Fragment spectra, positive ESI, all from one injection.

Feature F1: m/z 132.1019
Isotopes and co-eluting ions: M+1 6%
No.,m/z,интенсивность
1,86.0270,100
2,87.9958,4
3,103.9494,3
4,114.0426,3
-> Tentative composition C6H14NO2+. Some main peaks are unassigned, so the spectrum may be mixed. tR 1014 s. Energy setting: 35.

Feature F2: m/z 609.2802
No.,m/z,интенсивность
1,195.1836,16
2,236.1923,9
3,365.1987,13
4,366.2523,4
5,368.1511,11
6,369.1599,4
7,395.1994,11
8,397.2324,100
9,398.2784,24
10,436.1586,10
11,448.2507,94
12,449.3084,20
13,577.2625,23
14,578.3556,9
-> [M+H]+ of C33H40N2O9; a weak lead is Methoserpidine, COC(=O)C1C2CC3c4[nH]c5ccc(OC)cc5c4CCN3CC2CC(OC(=O)c2cc(OC)c(OC)c(OC)c2)C1OC or something close to it. This scan alone may not settle the call. tR 977 s. Energy setting: 35.
Structure candidates for C33H40N2O9 [M+H]+, most likely first: Reserpine, COC(=O)C1C2CC3c4[nH]c5cc(OC)ccc5c4CCN3CC2CC(OC(=O)c2cc(OC)c(OC)c(OC)c2)C1OC (30%); Methoserpidine, COC(=O)C1C2CC3c4[nH]c5ccc(OC)cc5c4CCN3CC2CC(OC(=O)c2cc(OC)c(OC)c(OC)c2)C1OC (15%); COC(=O)C1=C(OC)C(OC(=O)c2cc(OC)c(OC)c(OC)c2)CC2CN3CCC4c5ccc(OC)cc5NC4C3CC12 (3%); not listed (52%)
Peak formulas, by exact mass: 368.1511 = C21H22NO5+; 397.2324 = C20H33N2O6+; 436.1586 = C21H26NO9+ (loss of C12H15N); 449.3084 = C30H41O3+ (loss of C3N2O6)

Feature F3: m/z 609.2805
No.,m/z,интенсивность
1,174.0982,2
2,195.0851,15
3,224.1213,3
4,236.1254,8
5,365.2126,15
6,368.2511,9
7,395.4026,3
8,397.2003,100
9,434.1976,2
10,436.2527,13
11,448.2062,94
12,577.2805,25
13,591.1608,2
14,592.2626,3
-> Tentatively Reserpine, COC(=O)C1C2CC3c4[nH]c5cc(OC)ccc5c4CCN3CC2CC(OC(=O)c2cc(OC)c(OC)c(OC)c2)C1OC (C33H40N2O9, [M+H]+). This scan alone may not settle the call. tR 984 s. Energy setting: 35.
Structure candidates for C33H40N2O9 [M+H]+, most likely first: Reserpine, COC(=O)C1C2CC3c4[nH]c5cc(OC)ccc5c4CCN3CC2CC(OC(=O)c2cc(OC)c(OC)c(OC)c2)C1OC (55%); Methoserpidine, COC(=O)C1C2CC3c4[nH]c5ccc(OC)cc5c4CCN3CC2CC(OC(=O)c2cc(OC)c(OC)c(OC)c2)C1OC (10%); not listed (35%)
Peak formulas, by exact mass: 195.0851 = C7H15O6+; 365.2126 = C24H29O3+

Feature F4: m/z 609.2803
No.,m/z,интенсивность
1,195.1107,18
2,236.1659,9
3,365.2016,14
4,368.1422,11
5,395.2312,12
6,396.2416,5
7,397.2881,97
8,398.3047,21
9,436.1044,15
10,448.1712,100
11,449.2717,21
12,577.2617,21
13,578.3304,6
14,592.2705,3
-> Tentatively Reserpine, COC(=O)C1C2CC3c4[nH]c5cc(OC)ccc5c4CCN3CC2CC(OC(=O)c2cc(OC)c(OC)c(OC)c2)C1OC (C33H40N2O9, [M+H]+). This scan alone may not settle the call. tR 1012 s. Energy setting: 35.
Structure candidates for C33H40N2O9 [M+H]+, most likely first: Reserpine, COC(=O)C1C2CC3c4[nH]c5cc(OC)ccc5c4CCN3CC2CC(OC(=O)c2cc(OC)c(OC)c(OC)c2)C1OC (51%); Methoserpidine, COC(=O)C1C2CC3c4[nH]c5ccc(OC)cc5c4CCN3CC2CC(OC(=O)c2cc(OC)c(OC)c(OC)c2)C1OC (23%); not listed (26%)
Peak formulas, by exact mass: 236.1659 = C14H22NO2+; 365.2016 = C26H25N2+; 436.1044 = C23H18NO8+ (loss of C10H23NO)

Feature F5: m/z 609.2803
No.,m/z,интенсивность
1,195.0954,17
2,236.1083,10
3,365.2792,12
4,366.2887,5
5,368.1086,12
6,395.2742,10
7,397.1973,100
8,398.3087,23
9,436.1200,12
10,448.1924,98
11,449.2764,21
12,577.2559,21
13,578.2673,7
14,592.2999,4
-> Tentatively Reserpine, COC(=O)C1C2CC3c4[nH]c5cc(OC)ccc5c4CCN3CC2CC(OC(=O)c2cc(OC)c(OC)c(OC)c2)C1OC (C33H40N2O9, [M+H]+). This scan alone may not settle the call. tR 982 s. Energy setting: 35.
Structure candidates for C33H40N2O9 [M+H]+, most likely first: Reserpine, COC(=O)C1C2CC3c4[nH]c5cc(OC)ccc5c4CCN3CC2CC(OC(=O)c2cc(OC)c(OC)c(OC)c2)C1OC (57%); Methoserpidine, COC(=O)C1C2CC3c4[nH]c5ccc(OC)cc5c4CCN3CC2CC(OC(=O)c2cc(OC)c(OC)c(OC)c2)C1OC (15%); not listed (28%)
Peak formulas, by exact mass: 236.1083 = C16H14NO+; 395.2742 = C30H35+; 577.2559 = C32H37N2O8+ (loss of CH4O)

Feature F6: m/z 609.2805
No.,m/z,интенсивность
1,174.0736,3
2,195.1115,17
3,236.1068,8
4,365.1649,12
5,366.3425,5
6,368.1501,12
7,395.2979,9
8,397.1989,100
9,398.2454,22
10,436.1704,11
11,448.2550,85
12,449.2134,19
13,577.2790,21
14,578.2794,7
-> Tentatively Reserpine, COC(=O)C1C2CC3c4[nH]c5cc(OC)ccc5c4CCN3CC2CC(OC(=O)c2cc(OC)c(OC)c(OC)c2)C1OC (C33H40N2O9, [M+H]+). This scan alone may not settle the call. tR 993 s. Energy setting: 35.
Structure candidates for C33H40N2O9 [M+H]+, most likely first: Reserpine, COC(=O)C1C2CC3c4[nH]c5cc(OC)ccc5c4CCN3CC2CC(OC(=O)c2cc(OC)c(OC)c(OC)c2)C1OC (54%); Methoserpidine, COC(=O)C1C2CC3c4[nH]c5ccc(OC)cc5c4CCN3CC2CC(OC(=O)c2cc(OC)c(OC)c(OC)c2)C1OC (22%); not listed (24%)
Peak formulas, by exact mass: 195.1115 = C10H15N2O2+; 236.1068 = C16H14NO+; 368.1501 = C21H22NO5+

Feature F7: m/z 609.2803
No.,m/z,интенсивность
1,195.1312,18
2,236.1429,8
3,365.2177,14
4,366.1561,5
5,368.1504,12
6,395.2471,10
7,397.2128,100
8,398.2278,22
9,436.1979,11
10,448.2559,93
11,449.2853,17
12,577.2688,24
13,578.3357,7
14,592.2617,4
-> Tentatively Reserpine, COC(=O)C1C2CC3c4[nH]c5cc(OC)ccc5c4CCN3CC2CC(OC(=O)c2cc(OC)c(OC)c(OC)c2)C1OC (C33H40N2O9, [M+H]+). tR 1015 s. Energy setting: 35.

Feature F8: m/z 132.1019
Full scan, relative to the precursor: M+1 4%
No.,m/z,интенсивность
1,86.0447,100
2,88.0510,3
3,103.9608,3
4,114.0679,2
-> Tentative composition C6H14NO2+. Some main peaks are unassigned, so the spectrum may be mixed. tR 1009 s. Energy setting: 35.

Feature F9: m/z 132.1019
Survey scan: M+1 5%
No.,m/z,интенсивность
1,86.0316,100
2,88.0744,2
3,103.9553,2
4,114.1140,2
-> Tentative composition C6H14NO2+. Some main peaks are unassigned, so the spectrum may be mixed. tR 979 s. Energy setting: 35.

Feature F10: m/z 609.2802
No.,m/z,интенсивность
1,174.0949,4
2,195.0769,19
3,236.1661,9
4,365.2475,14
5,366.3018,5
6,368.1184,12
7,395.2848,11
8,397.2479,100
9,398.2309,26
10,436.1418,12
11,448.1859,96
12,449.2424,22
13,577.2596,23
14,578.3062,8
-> Likely Reserpine, COC(=O)C1C2CC3c4[nH]c5cc(OC)ccc5c4CCN3CC2CC(OC(=O)c2cc(OC)c(OC)c(OC)c2)C1OC or a close isomer (C33H40N2O9, [M+H]+). This scan alone may not settle the call. tR 1002 s. Energy setting: 35.
Structure candidates for C33H40N2O9 [M+H]+, most likely first: Reserpine, COC(=O)C1C2CC3c4[nH]c5cc(OC)ccc5c4CCN3CC2CC(OC(=O)c2cc(OC)c(OC)c(OC)c2)C1OC (40%); Methoserpidine, COC(=O)C1C2CC3c4[nH]c5ccc(OC)cc5c4CCN3CC2CC(OC(=O)c2cc(OC)c(OC)c(OC)c2)C1OC (11%); not listed (49%)
Peak formulas, by exact mass: 195.0769 = C9H11N2O3+; 236.1661 = C14H22NO2+; 365.2475 = C25H33O2+; 397.2479 = C24H33N2O3+; 398.2309 = C24H32NO4+; 436.1418 = C24H22NO7+ (loss of C9H19NO2); 449.2424 = C27H33N2O4+ (loss of C6H8O5); 577.2596 = C32H37N2O8+ (loss of CH4O)

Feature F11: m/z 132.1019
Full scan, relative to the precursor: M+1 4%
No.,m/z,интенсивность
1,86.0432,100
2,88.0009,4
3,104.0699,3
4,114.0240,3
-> Tentative composition C6H14NO2+. Some main peaks are unassigned, so the spectrum may be mixed. tR 997 s. Energy setting: 35.

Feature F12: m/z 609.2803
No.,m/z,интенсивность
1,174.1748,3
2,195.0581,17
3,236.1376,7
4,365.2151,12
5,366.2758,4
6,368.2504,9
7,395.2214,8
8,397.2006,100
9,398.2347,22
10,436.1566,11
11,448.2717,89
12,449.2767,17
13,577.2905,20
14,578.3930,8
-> Tentatively Reserpine, COC(=O)C1C2CC3c4[nH]c5cc(OC)ccc5c4CCN3CC2CC(OC(=O)c2cc(OC)c(OC)c(OC)c2)C1OC (C33H40N2O9, [M+H]+). This scan alone may not settle the call. tR 1008 s. Energy setting: 35.
Structure candidates for C33H40N2O9 [M+H]+, most likely first: Reserpine, COC(=O)C1C2CC3c4[nH]c5cc(OC)ccc5c4CCN3CC2CC(OC(=O)c2cc(OC)c(OC)c(OC)c2)C1OC (55%); Methoserpidine, COC(=O)C1C2CC3c4[nH]c5ccc(OC)cc5c4CCN3CC2CC(OC(=O)c2cc(OC)c(OC)c(OC)c2)C1OC (21%); COC(=O)C1C2CC3c4[nH]c5cc(CO)ccc5c4CCN3CC2CC(OC(=O)c2cc(OC)c(OC)c(OC)c2)C1OC (4%); COC(=O)C1C(OC)C(OC(=O)c2cc(OC)c(OC)c(OC)c2)CC2CCN3CCc4c([nH]c5cc(OC)ccc45)C3C21 (3%); not listed (17%)
Peak formulas, by exact mass: 365.2151 = C17H33O8+; 436.1566 = C21H26NO9+ (loss of C12H15N)

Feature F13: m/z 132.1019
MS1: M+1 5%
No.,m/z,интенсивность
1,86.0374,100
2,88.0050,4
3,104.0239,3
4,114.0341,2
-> Tentative composition C6H14NO2+. tR 1010 s. Energy setting: 35.

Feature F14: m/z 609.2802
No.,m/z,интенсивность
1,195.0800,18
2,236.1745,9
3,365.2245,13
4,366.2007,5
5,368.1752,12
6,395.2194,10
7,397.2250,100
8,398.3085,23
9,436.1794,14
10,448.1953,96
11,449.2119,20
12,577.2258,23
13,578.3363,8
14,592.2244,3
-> Tentatively Reserpine, COC(=O)C1C2CC3c4[nH]c5cc(OC)ccc5c4CCN3CC2CC(OC(=O)c2cc(OC)c(OC)c(OC)c2)C1OC (C33H40N2O9, [M+H]+). This scan alone may not settle the call. tR 1000 s. Energy setting: 35.
Structure candidates for C33H40N2O9 [M+H]+, most likely first: Reserpine, COC(=O)C1C2CC3c4[nH]c5cc(OC)ccc5c4CCN3CC2CC(OC(=O)c2cc(OC)c(OC)c(OC)c2)C1OC (52%); Methoserpidine, COC(=O)C1C2CC3c4[nH]c5ccc(OC)cc5c4CCN3CC2CC(OC(=O)c2cc(OC)c(OC)c(OC)c2)C1OC (16%); not listed (32%)
Peak formulas, by exact mass: 195.0800 = C14H11O+; 436.1794 = C25H26NO6+ (loss of C8H15NO3); 448.1953 = C23H30NO8+ (loss of C10H11NO); 449.2119 = C31H29O3+ (loss of C2H12N2O6)

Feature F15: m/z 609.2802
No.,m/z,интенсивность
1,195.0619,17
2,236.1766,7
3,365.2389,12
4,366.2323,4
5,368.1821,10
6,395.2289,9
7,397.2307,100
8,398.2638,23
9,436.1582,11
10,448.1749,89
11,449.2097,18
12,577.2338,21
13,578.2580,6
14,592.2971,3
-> Tentative composition C33H41N2O9+. This scan alone may not settle the call. tR 998 s. Energy setting: 35.
Peak formulas, by exact mass: 195.0619 = C5H11N2O6+; 436.1582 = C21H26NO9+ (loss of C12H15N); 448.1749 = C26H26NO6+ (loss of C7H15NO3)

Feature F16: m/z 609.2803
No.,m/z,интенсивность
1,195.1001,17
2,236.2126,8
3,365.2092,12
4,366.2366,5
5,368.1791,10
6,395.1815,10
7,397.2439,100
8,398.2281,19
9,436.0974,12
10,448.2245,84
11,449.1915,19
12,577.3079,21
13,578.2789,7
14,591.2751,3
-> Tentative composition C33H41N2O9+. This scan alone may not settle the call. tR 979 s. Energy setting: 35.
Peak formulas, by exact mass: 195.1001 = C11H15O3+

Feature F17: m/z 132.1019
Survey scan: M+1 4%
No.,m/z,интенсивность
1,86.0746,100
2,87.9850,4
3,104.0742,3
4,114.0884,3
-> Tentative composition C6H14NO2+. Some main peaks are unassigned, so the spectrum may be mixed. tR 1016 s. Energy setting: 35.

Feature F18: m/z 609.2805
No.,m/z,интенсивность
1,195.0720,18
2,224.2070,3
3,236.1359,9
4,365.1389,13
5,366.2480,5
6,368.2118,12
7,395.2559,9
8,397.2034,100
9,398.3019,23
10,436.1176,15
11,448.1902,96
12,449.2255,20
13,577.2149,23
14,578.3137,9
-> Tentatively Reserpine, COC(=O)C1C2CC3c4[nH]c5cc(OC)ccc5c4CCN3CC2CC(OC(=O)c2cc(OC)c(OC)c(OC)c2)C1OC (C33H40N2O9, [M+H]+). This scan alone may not settle the call. tR 997 s. Energy setting: 35.
Structure candidates for C33H40N2O9 [M+H]+, most likely first: Reserpine, COC(=O)C1C2CC3c4[nH]c5cc(OC)ccc5c4CCN3CC2CC(OC(=O)c2cc(OC)c(OC)c(OC)c2)C1OC (56%); Methoserpidine, COC(=O)C1C2CC3c4[nH]c5ccc(OC)cc5c4CCN3CC2CC(OC(=O)c2cc(OC)c(OC)c(OC)c2)C1OC (22%); not listed (22%)
Peak formulas, by exact mass: 365.1389 = C22H21O5+; 448.1902 = C30H26NO3+ (loss of C3H15NO6)

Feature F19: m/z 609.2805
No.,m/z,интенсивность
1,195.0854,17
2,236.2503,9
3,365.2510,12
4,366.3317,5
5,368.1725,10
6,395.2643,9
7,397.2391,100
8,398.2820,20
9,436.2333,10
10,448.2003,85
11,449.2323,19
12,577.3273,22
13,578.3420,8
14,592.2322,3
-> Tentatively Reserpine, COC(=O)C1C2CC3c4[nH]c5cc(OC)ccc5c4CCN3CC2CC(OC(=O)c2cc(OC)c(OC)c(OC)c2)C1OC (C33H40N2O9, [M+H]+). This scan alone may not settle the call. tR 995 s. Energy setting: 35.
Structure candidates for C33H40N2O9 [M+H]+, most likely first: Reserpine, COC(=O)C1C2CC3c4[nH]c5cc(OC)ccc5c4CCN3CC2CC(OC(=O)c2cc(OC)c(OC)c(OC)c2)C1OC (50%); Methoserpidine, COC(=O)C1C2CC3c4[nH]c5ccc(OC)cc5c4CCN3CC2CC(OC(=O)c2cc(OC)c(OC)c(OC)c2)C1OC (11%); not listed (39%)
Peak formulas, by exact mass: 195.0854 = C7H15O6+; 368.1725 = C18H26NO7+; 397.2391 = C25H33O4+; 398.2820 = C29H36N+; 436.2333 = C23H34NO7+ (loss of C10H7NO2)

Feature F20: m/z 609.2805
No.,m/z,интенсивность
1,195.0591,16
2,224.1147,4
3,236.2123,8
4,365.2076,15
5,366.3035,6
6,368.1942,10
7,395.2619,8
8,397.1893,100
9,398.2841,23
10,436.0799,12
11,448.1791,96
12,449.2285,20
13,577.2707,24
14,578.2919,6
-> Tentatively Reserpine, COC(=O)C1C2CC3c4[nH]c5cc(OC)ccc5c4CCN3CC2CC(OC(=O)c2cc(OC)c(OC)c(OC)c2)C1OC (C33H40N2O9, [M+H]+). This scan alone may not settle the call. tR 1014 s. Energy setting: 35.
Structure candidates for C33H40N2O9 [M+H]+, most likely first: Reserpine, COC(=O)C1C2CC3c4[nH]c5cc(OC)ccc5c4CCN3CC2CC(OC(=O)c2cc(OC)c(OC)c(OC)c2)C1OC (51%); Methoserpidine, COC(=O)C1C2CC3c4[nH]c5ccc(OC)cc5c4CCN3CC2CC(OC(=O)c2cc(OC)c(OC)c(OC)c2)C1OC (23%); not listed (26%)
Peak formulas, by exact mass: 398.2841 = C29H36N+; 448.1791 = C26H26NO6+ (loss of C7H15NO3)

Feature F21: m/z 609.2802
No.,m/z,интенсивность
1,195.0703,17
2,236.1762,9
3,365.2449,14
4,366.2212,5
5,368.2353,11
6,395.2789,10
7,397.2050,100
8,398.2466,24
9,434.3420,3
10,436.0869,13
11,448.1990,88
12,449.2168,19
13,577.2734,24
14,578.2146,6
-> Tentatively Reserpine, COC(=O)C1C2CC3c4[nH]c5cc(OC)ccc5c4CCN3CC2CC(OC(=O)c2cc(OC)c(OC)c(OC)c2)C1OC (C33H40N2O9, [M+H]+). tR 1005 s. Energy setting: 35.
Structure candidates for C33H40N2O9 [M+H]+, most likely first: Reserpine, COC(=O)C1C2CC3c4[nH]c5cc(OC)ccc5c4CCN3CC2CC(OC(=O)c2cc(OC)c(OC)c(OC)c2)C1OC (56%); Methoserpidine, COC(=O)C1C2CC3c4[nH]c5ccc(OC)cc5c4CCN3CC2CC(OC(=O)c2cc(OC)c(OC)c(OC)c2)C1OC (20%); not listed (24%)
Peak formulas, by exact mass: 366.2212 = C27H28N+; 368.2353 = C27H30N+; 398.2466 = C28H32NO+; 448.1990 = C23H30NO8+ (loss of C10H11NO); 449.2168 = C24H33O8+ (loss of C9H8N2O)

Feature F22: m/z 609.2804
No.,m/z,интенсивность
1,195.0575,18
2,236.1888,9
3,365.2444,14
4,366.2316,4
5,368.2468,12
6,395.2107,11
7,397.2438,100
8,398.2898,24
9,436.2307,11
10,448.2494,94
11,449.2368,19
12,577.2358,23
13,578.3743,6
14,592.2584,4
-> The ion is C33H41N2O9+. This scan alone may not settle the call. tR 1007 s. Energy setting: 35.
Peak formulas, by exact mass: 395.2107 = C27H27N2O+; 448.2494 = C28H34NO4+ (loss of C5H7NO5)

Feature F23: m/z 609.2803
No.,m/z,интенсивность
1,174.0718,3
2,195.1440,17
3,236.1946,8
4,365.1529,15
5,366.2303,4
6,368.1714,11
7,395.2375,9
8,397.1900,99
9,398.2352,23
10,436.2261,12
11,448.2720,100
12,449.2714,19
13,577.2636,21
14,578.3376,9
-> Tentatively Reserpine, COC(=O)C1C2CC3c4[nH]c5cc(OC)ccc5c4CCN3CC2CC(OC(=O)c2cc(OC)c(OC)c(OC)c2)C1OC (C33H40N2O9, [M+H]+). This scan alone may not settle the call. tR 985 s. Energy setting: 35.
Structure candidates for C33H40N2O9 [M+H]+, most likely first: Reserpine, COC(=O)C1C2CC3c4[nH]c5cc(OC)ccc5c4CCN3CC2CC(OC(=O)c2cc(OC)c(OC)c(OC)c2)C1OC (57%); Methoserpidine, COC(=O)C1C2CC3c4[nH]c5ccc(OC)cc5c4CCN3CC2CC(OC(=O)c2cc(OC)c(OC)c(OC)c2)C1OC (6%); not listed (37%)
Peak formulas, by exact mass: 368.1714 = C18H26NO7+; 397.1900 = C26H25N2O2+; 436.2261 = C30H30NO2+ (loss of C3H11NO7)

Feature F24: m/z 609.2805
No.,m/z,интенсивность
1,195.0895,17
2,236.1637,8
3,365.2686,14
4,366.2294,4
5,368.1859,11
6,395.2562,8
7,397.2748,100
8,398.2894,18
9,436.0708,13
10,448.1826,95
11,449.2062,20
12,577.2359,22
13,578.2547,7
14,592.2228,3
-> Tentatively Reserpine, COC(=O)C1C2CC3c4[nH]c5cc(OC)ccc5c4CCN3CC2CC(OC(=O)c2cc(OC)c(OC)c(OC)c2)C1OC (C33H40N2O9, [M+H]+). This scan alone may not settle the call. tR 988 s. Energy setting: 35.
Structure candidates for C33H40N2O9 [M+H]+, most likely first: Reserpine, COC(=O)C1C2CC3c4[nH]c5cc(OC)ccc5c4CCN3CC2CC(OC(=O)c2cc(OC)c(OC)c(OC)c2)C1OC (51%); Methoserpidine, COC(=O)C1C2CC3c4[nH]c5ccc(OC)cc5c4CCN3CC2CC(OC(=O)c2cc(OC)c(OC)c(OC)c2)C1OC (17%); COC(=O)C1=C(OC)C(OC(=O)c2cc(OC)c(OC)c(OC)c2)CC2CN3CCC4c5ccc(OC)cc5NC4C3CC12 (3%); not listed (29%)
Peak formulas, by exact mass: 236.1637 = C14H22NO2+; 366.2294 = C20H32NO5+; 368.1859 = C22H26NO4+; 397.2748 = C26H37O3+; 449.2062 = C26H29N2O5+ (loss of C7H12O4)

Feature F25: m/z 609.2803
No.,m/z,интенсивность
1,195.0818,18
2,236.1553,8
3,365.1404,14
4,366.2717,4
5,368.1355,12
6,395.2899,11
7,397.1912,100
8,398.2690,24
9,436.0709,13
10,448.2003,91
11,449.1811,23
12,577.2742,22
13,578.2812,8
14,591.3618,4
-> Tentatively Reserpine, COC(=O)C1C2CC3c4[nH]c5cc(OC)ccc5c4CCN3CC2CC(OC(=O)c2cc(OC)c(OC)c(OC)c2)C1OC (C33H40N2O9, [M+H]+). This scan alone may not settle the call. tR 980 s. Energy setting: 35.
Structure candidates for C33H40N2O9 [M+H]+, most likely first: Reserpine, COC(=O)C1C2CC3c4[nH]c5cc(OC)ccc5c4CCN3CC2CC(OC(=O)c2cc(OC)c(OC)c(OC)c2)C1OC (54%); Methoserpidine, COC(=O)C1C2CC3c4[nH]c5ccc(OC)cc5c4CCN3CC2CC(OC(=O)c2cc(OC)c(OC)c(OC)c2)C1OC (5%); not listed (41%)
Peak formulas, by exact mass: 195.0818 = C14H11O+; 365.1404 = C22H21O5+; 368.1355 = C17H22NO8+; 398.2690 = C25H36NO3+; 449.1811 = C23H29O9+ (loss of C10H12N2)

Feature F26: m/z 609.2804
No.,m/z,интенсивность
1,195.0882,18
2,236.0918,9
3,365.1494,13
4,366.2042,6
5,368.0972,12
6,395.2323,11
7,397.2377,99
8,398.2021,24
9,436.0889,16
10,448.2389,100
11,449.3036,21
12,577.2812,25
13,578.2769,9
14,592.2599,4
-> Tentatively Reserpine, COC(=O)C1C2CC3c4[nH]c5cc(OC)ccc5c4CCN3CC2CC(OC(=O)c2cc(OC)c(OC)c(OC)c2)C1OC (C33H40N2O9, [M+H]+). This scan alone may not settle the call. tR 1010 s. Energy setting: 35.
Structure candidates for C33H40N2O9 [M+H]+, most likely first: Reserpine, COC(=O)C1C2CC3c4[nH]c5cc(OC)ccc5c4CCN3CC2CC(OC(=O)c2cc(OC)c(OC)c(OC)c2)C1OC (50%); Methoserpidine, COC(=O)C1C2CC3c4[nH]c5ccc(OC)cc5c4CCN3CC2CC(OC(=O)c2cc(OC)c(OC)c(OC)c2)C1OC (11%); not listed (39%)
Peak formulas, by exact mass: 236.0918 = C12H14NO4+; 365.1494 = C21H21N2O4+; 366.2042 = C23H28NO3+; 368.0972 = C16H18NO9+; 395.2323 = C24H31N2O3+; 397.2377 = C25H33O4+; 449.3036 = C30H41O3+ (loss of C3N2O6); 592.2599 = C33H38NO9+ (loss of NH3)

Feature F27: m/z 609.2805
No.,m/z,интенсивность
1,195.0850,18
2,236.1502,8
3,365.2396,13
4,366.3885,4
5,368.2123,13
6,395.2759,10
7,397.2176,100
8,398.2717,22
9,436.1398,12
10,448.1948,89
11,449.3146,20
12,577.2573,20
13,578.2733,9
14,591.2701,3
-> The ion is C33H41N2O9+. tR 1004 s. Energy setting: 35.
Peak formulas, by exact mass: 195.0850 = C7H15O6+; 236.1502 = C10H22NO5+; 436.1398 = C24H22NO7+ (loss of C9H19NO2); 577.2573 = C32H37N2O8+ (loss of CH4O)

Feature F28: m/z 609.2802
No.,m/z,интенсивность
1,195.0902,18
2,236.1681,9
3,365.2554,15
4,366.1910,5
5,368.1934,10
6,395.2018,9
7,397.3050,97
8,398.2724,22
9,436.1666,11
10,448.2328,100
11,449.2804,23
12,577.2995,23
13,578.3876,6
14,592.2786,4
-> [M+H]+ of C33H40N2O9; a weak lead is Reserpine, COC(=O)C1C2CC3c4[nH]c5cc(OC)ccc5c4CCN3CC2CC(OC(=O)c2cc(OC)c(OC)c(OC)c2)C1OC or something close to it. This scan alone may not settle the call. tR 991 s. Energy setting: 35.
Structure candidates for C33H40N2O9 [M+H]+, most likely first: Reserpine, COC(=O)C1C2CC3c4[nH]c5cc(OC)ccc5c4CCN3CC2CC(OC(=O)c2cc(OC)c(OC)c(OC)c2)C1OC (20%); Methoserpidine, COC(=O)C1C2CC3c4[nH]c5ccc(OC)cc5c4CCN3CC2CC(OC(=O)c2cc(OC)c(OC)c(OC)c2)C1OC (6%); not listed (74%)
Peak formulas, by exact mass: 195.0902 = C13H11N2+; 366.1910 = C19H28NO6+; 368.1934 = C15H30NO9+; 448.2328 = C24H34NO7+ (loss of C9H7NO2); 449.2804 = C28H37N2O3+ (loss of C5H4O6)

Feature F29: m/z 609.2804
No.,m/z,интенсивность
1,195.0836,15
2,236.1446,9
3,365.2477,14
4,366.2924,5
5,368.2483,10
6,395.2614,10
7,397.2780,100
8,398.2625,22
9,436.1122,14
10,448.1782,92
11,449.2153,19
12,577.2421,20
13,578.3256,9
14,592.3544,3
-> Tentatively Reserpine, COC(=O)C1C2CC3c4[nH]c5cc(OC)ccc5c4CCN3CC2CC(OC(=O)c2cc(OC)c(OC)c(OC)c2)C1OC (C33H40N2O9, [M+H]+). This scan alone may not settle the call. tR 990 s. Energy setting: 35.
Structure candidates for C33H40N2O9 [M+H]+, most likely first: Reserpine, COC(=O)C1C2CC3c4[nH]c5cc(OC)ccc5c4CCN3CC2CC(OC(=O)c2cc(OC)c(OC)c(OC)c2)C1OC (51%); Methoserpidine, COC(=O)C1C2CC3c4[nH]c5ccc(OC)cc5c4CCN3CC2CC(OC(=O)c2cc(OC)c(OC)c(OC)c2)C1OC (15%); COC(=O)C1=C(OC)C(OC(=O)c2cc(OC)c(OC)c(OC)c2)CC2CN3CCC4c5ccc(OC)cc5NC4C3CC12 (3%); not listed (31%)
Peak formulas, by exact mass: 236.1446 = C17H18N+; 365.2477 = C25H33O2+; 448.1782 = C26H26NO6+ (loss of C7H15NO3)

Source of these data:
Source given for the study: Cucurbita maxima
MS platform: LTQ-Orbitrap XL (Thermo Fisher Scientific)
Run details: treatment: raw; isolate: KDRI2022_SE67_CM0001; tissue: fruit
Project: LC-MS analysis of boiled squash
Repository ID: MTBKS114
